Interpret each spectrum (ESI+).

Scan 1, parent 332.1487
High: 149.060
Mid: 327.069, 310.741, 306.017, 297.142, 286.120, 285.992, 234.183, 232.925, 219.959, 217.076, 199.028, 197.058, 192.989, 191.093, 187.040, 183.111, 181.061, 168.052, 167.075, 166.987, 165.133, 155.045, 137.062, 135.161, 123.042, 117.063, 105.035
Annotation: C18H22NO5+; most likely C18H21NO5 as [M+H]+. No structure assigned. It comes off at 1.1 min.

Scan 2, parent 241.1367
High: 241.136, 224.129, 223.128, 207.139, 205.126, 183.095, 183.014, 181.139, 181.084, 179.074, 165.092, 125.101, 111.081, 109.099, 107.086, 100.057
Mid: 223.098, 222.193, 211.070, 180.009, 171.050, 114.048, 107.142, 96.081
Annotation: Fragments with one fitting formula: 111.081 C7H11O+, 107.086 C8H11+, 96.081 C6H10N+. It comes off at 1.6 min.

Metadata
Organism or sample type: Homo sapiens
Acquired on: maXis
Preparation in this study: Moist swabs (50% ethanol) extracted in ethanol-water 1:1; reverse phase C18 LC, positive electrospray on a maXis Impact HD QTOF; amitriptyline as internal standard.
Sample metadata: method: C18 reverse phase, ESI positive, maXis Impact HD; extract: ethanol-water (1:1); material: swab of key
Dataset: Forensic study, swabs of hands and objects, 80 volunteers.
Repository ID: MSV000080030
